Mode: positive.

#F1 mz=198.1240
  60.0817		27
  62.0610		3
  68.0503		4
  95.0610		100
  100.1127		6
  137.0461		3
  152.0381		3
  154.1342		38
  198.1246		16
Likely Hercynine, C[N+](C)(C)C(Cc1cnc[nH]1)C(=O)[O-] (C9H15N3O2, [M+H]+). (p = 0.71). Retention time: 0.4 min.
Peak formulas, by exact mass: 198.1246 = C9H16N3O2+ precursor; 154.1342 = C8H16N3+ loss of CO2; 100.1127 = C6H14N+ loss of C3H2N2O2; 95.0610 = C5H7N2+; 68.0503 = C4H6N+; 60.0817 = C3H10N+ protonated trimethylamine
Ranked candidates for C9H15N3O2 [M+H]+: Hercynine, C[N+](C)(C)C(Cc1cnc[nH]1)C(=O)[O-] (0.71); not listed (0.29)

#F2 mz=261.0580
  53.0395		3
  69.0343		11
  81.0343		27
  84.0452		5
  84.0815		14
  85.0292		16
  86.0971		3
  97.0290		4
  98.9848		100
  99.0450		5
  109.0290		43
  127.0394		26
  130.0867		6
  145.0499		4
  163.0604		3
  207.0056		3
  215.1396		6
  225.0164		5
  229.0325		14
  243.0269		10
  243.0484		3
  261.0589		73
Precursor loses CH4O to 229.0325. Fragments with one fitting formula: 109.0290 C6H5O2+, 85.0292 C4H5O2+, 81.0343 C5H5O+, 69.0343 C4H5O+. No confident formula. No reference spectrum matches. Retention time: 0.4 min.

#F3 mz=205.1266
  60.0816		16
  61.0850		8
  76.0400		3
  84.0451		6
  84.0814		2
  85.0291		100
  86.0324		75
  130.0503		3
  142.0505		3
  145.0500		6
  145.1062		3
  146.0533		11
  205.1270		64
Ion formula C9H18NO4+; adduct and structure open. What was isolated is the M+1 isotope of that ion. (p = 0.98). Retention time: 0.4 min.

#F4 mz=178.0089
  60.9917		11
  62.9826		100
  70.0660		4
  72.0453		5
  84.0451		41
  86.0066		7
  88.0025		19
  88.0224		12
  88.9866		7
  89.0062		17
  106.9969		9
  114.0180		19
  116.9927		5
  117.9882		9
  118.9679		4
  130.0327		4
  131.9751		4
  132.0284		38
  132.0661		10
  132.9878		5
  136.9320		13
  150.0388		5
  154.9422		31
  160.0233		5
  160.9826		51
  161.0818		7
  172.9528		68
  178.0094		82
Likely inorganic or metal-containing ion. A better scan would help confirm this. (p = 0.78). Retention time: 0.4 min.

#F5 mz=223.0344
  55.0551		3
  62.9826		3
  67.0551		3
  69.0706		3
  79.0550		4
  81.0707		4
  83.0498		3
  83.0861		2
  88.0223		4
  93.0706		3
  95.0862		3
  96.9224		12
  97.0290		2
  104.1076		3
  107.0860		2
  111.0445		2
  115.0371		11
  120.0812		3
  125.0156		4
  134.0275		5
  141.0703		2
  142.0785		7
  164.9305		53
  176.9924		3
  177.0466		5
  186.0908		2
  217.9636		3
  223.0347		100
Ion formula probably C5H13NaO6P+. This spectrum alone may not be enough to confirm it. Retention time: 0.4 min.

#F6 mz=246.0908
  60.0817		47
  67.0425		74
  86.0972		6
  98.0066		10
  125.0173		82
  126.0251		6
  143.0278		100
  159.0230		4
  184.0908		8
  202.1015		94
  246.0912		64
Tentatively C[N+](C)(C)C(Cc1cnc(SO)[nH]1)C(=O)O or a related isomer (C9H16N3O3S, [M]+). (p = 0.51). Retention time: 0.5 min.
Peak formulas, by exact mass: 246.0912 = C9H16N3O3S+ precursor; 202.1015 = C8H16N3OS+ loss of CO2; 184.0908 = C8H14N3S+ loss of CH2O3; 143.0278 = C5H7N2OS+; 125.0173 = C5H5N2S+; 98.0066 = C4H4NS+; 86.0972 = C5H12N+; 60.0817 = C3H10N+
Ranked candidates: C[N+](C)(C)C(C(=O)[O-])C(O)c1c[nH]c(=S)[nH]1 as [M+H]+ (0.27); C[N+](C)(C)C(Cc1cnc(SO)[nH]1)C(=O)O as [M]+ (0.21); not listed (0.52)

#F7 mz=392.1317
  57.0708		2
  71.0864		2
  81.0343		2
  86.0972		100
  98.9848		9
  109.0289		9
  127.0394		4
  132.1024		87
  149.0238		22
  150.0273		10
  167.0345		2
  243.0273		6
Fragments with one fitting formula: 132.1024 C6H14NO2+, 109.0289 C6H5O2+, 86.0972 C5H12N+. Tentative formulas, best first: C17H23NNaO8+ (score 0.21, explains 88%). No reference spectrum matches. Retention time: 0.5 min.

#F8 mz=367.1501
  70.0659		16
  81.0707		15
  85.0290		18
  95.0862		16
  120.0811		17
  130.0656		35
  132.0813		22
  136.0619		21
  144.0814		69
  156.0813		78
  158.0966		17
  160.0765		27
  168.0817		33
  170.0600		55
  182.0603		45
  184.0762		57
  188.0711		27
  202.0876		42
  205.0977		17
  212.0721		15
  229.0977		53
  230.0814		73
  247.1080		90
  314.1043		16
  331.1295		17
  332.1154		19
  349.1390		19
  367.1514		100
The ion at 184.0762 would be the monomer if this is a proton-bound dimer. Precursor loses H2O + NH3 to 332.1154, C6H10O5 to 205.0977. Fragments with one fitting formula: 158.0966 C11H12N+, 156.0813 C11H10N+, 144.0814 C10H10N+, 132.0813 C9H10N+, 130.0656 C9H8N+, 120.0811 C8H10N+, 95.0862 C7H11+, 85.0290 C4H5O2+, 81.0707 C6H9+, 70.0659 C4H8N+. No confident formula. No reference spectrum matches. Retention time: 0.5 min.

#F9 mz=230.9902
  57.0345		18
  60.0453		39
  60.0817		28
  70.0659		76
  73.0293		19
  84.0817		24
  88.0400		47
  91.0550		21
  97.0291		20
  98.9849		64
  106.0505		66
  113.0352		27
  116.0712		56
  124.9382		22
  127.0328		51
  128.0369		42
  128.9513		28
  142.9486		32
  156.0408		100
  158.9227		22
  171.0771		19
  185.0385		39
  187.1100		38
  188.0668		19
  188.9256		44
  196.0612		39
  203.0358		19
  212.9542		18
Fragments with one fitting formula: 73.0293 C3H5O2+. No confident formula. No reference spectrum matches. Retention time: 0.4 min.

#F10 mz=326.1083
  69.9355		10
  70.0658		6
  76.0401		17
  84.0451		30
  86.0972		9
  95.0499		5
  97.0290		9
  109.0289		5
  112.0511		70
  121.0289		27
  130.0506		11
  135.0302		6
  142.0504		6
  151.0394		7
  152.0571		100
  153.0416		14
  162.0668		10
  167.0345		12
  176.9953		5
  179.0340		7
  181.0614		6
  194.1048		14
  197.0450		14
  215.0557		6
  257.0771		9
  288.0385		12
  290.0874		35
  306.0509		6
[M+H]+ of C11H19NO10; best candidate, uncertain: N-Glycolylneuraminic acid, O=C(CO)NC1C(O)CC(O)(C(=O)O)OC1C(O)C(O)CO. A better scan would help confirm this. (p = 0.54). Retention time: 0.5 min.
Peak formulas, by exact mass: 215.0557 = C9H11O6+; 197.0450 = C9H9O5+; 179.0340 = C9H7O4+; 167.0345 = C8H7O4+; 152.0571 = C4H10NO5+; 151.0394 = C8H7O3+; 142.0504 = C6H8NO3+; 135.0302 = C4H7O5+; 130.0506 = C5H8NO3+; 121.0289 = C7H5O2+; 109.0289 = C6H5O2+; 97.0290 = C5H5O2+; 95.0499 = C6H7O+; 86.0972 = C5H12N+; 84.0451 = C4H6NO+; 76.0401 = C2H6NO2+; 70.0658 = C4H8N+
Ranked candidates for C11H19NO10 [M+H]+: N-Glycolylneuraminic acid, O=C(CO)NC1C(O)CC(O)(C(=O)O)OC1C(O)C(O)CO (0.54); O=C(CO)NC1(O)C(O)CC(C(=O)O)OC1C(O)C(O)CO (0.07); NC1C(O)CC(OC(=O)CO)(C(=O)O)OC1C(O)C(O)CO (0.05); O=C(CO)NC(C(O)CC(=O)C(=O)O)C(O)C(O)C(O)CO (0.05); O=C(CO)NC1C(O)CC(O)(C(=O)O)OC(C(O)CO)C1O (0.05); not listed (0.24)

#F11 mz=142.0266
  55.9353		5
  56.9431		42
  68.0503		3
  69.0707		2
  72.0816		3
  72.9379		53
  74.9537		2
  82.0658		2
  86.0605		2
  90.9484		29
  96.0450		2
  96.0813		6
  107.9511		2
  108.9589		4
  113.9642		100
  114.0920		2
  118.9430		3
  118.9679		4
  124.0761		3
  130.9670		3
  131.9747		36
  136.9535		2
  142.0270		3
Likely inorganic or metal-containing ion. (p = 0.80). Retention time: 0.5 min.

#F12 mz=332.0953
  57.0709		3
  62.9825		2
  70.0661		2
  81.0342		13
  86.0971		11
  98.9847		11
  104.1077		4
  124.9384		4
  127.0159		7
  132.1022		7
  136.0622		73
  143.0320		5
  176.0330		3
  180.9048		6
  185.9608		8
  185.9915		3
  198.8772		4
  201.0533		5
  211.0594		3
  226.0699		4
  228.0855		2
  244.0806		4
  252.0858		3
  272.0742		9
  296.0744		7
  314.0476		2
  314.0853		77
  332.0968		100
[M+Na]+ of C11H19NO9; best candidate, uncertain: N-acetylneuraminate, CC(=O)NC1C(O)CC(O)(C(=O)O)OC1C(O)C(O)CO. (p = 0.60). Retention time: 0.4 min.
Peak formulas, by exact mass: 332.0968 = C11H19NNaO9+ precursor; 314.0853 = C11H17NNaO8+ loss of H2O; 244.0806 = C8H15NNaO6+ loss of C3H4O3; 226.0699 = C8H13NNaO5+; 143.0320 = C4H8NaO4+; 132.1022 = C6H14NO2+; 104.1077 = C5H14NO+; 86.0971 = C5H12N+; 81.0342 = C5H5O+; 57.0709 = C4H9+
Ranked candidates for C11H19NO9 [M+Na]+: N-acetylneuraminate, CC(=O)NC1C(O)CC(O)(C(=O)O)OC1C(O)C(O)CO (0.60); Aceneuramic acid, CC(=O)NC(C(O)CC(=O)C(=O)O)C(O)C(O)C(O)CO (0.06); CC(=O)NC(O)(CC(=O)C(=O)O)CC(O)C(O)C(O)CO (0.04); CC(=O)NC1CC(O)(C(=O)O)OC(C(O)C(O)CO)C1O (0.03); not listed (0.27)

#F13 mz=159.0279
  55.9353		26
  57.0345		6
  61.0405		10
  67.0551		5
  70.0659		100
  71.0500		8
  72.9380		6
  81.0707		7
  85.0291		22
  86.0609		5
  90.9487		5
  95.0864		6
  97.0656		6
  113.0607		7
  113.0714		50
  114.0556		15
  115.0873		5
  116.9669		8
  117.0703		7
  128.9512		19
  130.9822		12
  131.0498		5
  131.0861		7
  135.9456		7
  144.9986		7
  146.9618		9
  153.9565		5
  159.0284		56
Likely inorganic or metal-containing ion. A better scan would help confirm this. (p = 0.78). Retention time: 0.5 min.

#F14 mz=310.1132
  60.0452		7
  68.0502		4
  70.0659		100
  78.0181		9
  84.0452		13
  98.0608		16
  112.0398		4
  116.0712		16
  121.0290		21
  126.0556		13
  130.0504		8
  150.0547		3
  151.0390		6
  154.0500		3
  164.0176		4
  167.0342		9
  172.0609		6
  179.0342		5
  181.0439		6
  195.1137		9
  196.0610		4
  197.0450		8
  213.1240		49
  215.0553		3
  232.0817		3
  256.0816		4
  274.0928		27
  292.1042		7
Likely N-acetylneuraminate, CC(=O)NC1C(O)CC(O)(C(=O)O)OC1C(O)C(O)CO or a close isomer (C11H19NO9, [M+H]+). (p = 0.86). Retention time: 0.5 min.
Peak formulas, by exact mass: 292.1042 = C11H18NO8+ loss of H2O; 274.0928 = C11H16NO7+ loss of 2 H2O; 197.0450 = C9H9O5+; 179.0342 = C9H7O4+; 172.0609 = C7H10NO4+; 167.0342 = C8H7O4+; 151.0390 = C8H7O3+; 130.0504 = C5H8NO3+; 126.0556 = C6H8NO2+; 121.0290 = C7H5O2+; 116.0712 = C5H10NO2+; 112.0398 = C5H6NO2+; 98.0608 = C5H8NO+; 84.0452 = C4H6NO+; 78.0181 = CH4NO3+; 70.0659 = C4H8N+; 68.0502 = C4H6N+; 60.0452 = C2H6NO+
Ranked candidates for C11H19NO9 [M+H]+: N-acetylneuraminate, CC(=O)NC1C(O)CC(O)(C(=O)O)OC1C(O)C(O)CO (0.46); Aceneuramic acid, CC(=O)NC(C(O)CC(=O)C(=O)O)C(O)C(O)C(O)CO (0.09); CC(=O)NC(C(O)C(O)CO)C1OC(O)(C(=O)O)CC1O (0.05); not listed (0.40)

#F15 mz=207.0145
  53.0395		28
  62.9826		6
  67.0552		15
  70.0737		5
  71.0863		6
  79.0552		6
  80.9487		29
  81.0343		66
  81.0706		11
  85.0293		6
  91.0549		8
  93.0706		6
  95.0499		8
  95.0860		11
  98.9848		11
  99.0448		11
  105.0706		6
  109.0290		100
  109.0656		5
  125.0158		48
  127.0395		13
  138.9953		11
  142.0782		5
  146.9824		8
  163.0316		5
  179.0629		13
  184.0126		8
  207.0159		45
Ion formula probably C5H9KN2NaO3+. Another ion of the same compound would help confirm this. (p = 0.52). Retention time: 0.4 min.
Peak formulas, by exact mass: 207.0159 = C5H9KN2NaO3+ precursor; 146.9824 = C4H5KNaO2+ loss of CH4N2O; 99.0448 = C5H7O2+; 85.0293 = C4H5O2+; 81.0343 = C5H5O+; 67.0552 = C5H7+; 53.0395 = C4H5+

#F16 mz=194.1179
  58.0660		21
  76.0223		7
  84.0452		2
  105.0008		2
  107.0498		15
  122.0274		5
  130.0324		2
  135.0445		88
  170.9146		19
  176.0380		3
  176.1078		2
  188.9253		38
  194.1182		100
Tentatively (4-carboxyphenyl)methyl-trimethylazanium, C[N+](C)(C)Cc1ccc(C(=O)O)cc1 or a related isomer (C11H16NO2, [M]+). (p = 0.51). Retention time: 0.5 min.
Peak formulas, by exact mass: 194.1182 = C11H16NO2+ precursor; 135.0445 = C8H7O2+ loss of C3H9N; 107.0498 = C7H7O+ loss of C4H9NO; 58.0660 = C3H8N+
Ranked candidates for C11H16NO2 [M]+: (4-carboxyphenyl)methyl-trimethylazanium, C[N+](C)(C)Cc1ccc(C(=O)O)cc1 (0.45); (3-carboxyphenyl)methyl-trimethylazanium, C[N+](C)(C)Cc1cccc(C(=O)O)c1 (0.03); not listed (0.52)

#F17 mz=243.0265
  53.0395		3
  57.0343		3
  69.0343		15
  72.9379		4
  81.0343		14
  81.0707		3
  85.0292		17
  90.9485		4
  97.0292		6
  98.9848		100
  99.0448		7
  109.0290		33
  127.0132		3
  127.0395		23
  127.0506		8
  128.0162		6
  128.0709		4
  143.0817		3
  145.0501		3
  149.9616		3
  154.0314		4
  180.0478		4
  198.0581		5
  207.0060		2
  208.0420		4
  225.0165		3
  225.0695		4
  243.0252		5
Tentatively Glucose 6-phosphate, O=P(O)(O)OCC1OC(O)C(O)C(O)C1O or a related isomer (C6H13O9P, [M+H-H2O]+). Likely class: Organooxygen compounds. (p = 0.51). Retention time: 0.5 min.
Peak formulas, by exact mass: 243.0252 = C6H12O8P+ precursor; 127.0395 = C6H7O3+; 109.0290 = C6H5O2+; 99.0448 = C5H7O2+; 98.9848 = H4O4P+; 97.0292 = C5H5O2+; 85.0292 = C4H5O2+; 81.0343 = C5H5O+; 69.0343 = C4H5O+
Ranked candidates: Glucose 6-phosphate, O=P(O)(O)OCC1OC(O)C(O)C(O)C1O as [M+H-H2O]+ (0.13); O=P1(O)OCC2OC(O)C(O)C(O)C2O1 as [M+H]+ (0.05); not listed (0.82)

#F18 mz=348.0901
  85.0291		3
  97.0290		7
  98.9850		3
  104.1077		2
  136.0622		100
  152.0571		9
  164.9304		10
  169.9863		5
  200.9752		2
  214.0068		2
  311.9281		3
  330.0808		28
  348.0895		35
Likely N-Glycolylneuraminic acid, O=C(CO)NC1C(O)CC(O)(C(=O)O)OC1C(O)C(O)CO (C11H19NO10, [M+Na]+). A better scan would help confirm this. (p = 0.77). Retention time: 0.4 min.
Peak formulas, by exact mass: 348.0895 = C11H19NNaO10+ precursor; 330.0808 = C11H17NNaO9+ loss of H2O; 152.0571 = C4H10NO5+; 136.0622 = C4H10NO4+; 97.0290 = C5H5O2+
Ranked candidates for C11H19NO10 [M+Na]+: N-Glycolylneuraminic acid, O=C(CO)NC1C(O)CC(O)(C(=O)O)OC1C(O)C(O)CO (0.77); not listed (0.23)

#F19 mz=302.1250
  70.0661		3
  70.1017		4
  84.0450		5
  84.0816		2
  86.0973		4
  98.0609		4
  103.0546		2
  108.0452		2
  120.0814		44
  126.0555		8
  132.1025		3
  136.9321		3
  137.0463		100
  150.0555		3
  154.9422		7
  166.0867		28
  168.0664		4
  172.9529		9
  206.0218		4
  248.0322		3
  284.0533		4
Fragments with one fitting formula: 126.0555 C6H8NO2+, 120.0814 C8H10N+. No confident formula. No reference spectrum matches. Retention time: 0.5 min.

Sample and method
Organism or sample type: Mus musculus
Acquired on: Q Exactive Plus
Sample metadata: treatment: influenza A virus infection; extract: methanol-water then dichloromethane-methanol; material: lung tissue; latitude and longitude as deposited: 35.19 N, 97.44 W; method: C8 reverse phase, positive polarity, ddMS2, Q Exactive Plus; health: influenza
Dataset: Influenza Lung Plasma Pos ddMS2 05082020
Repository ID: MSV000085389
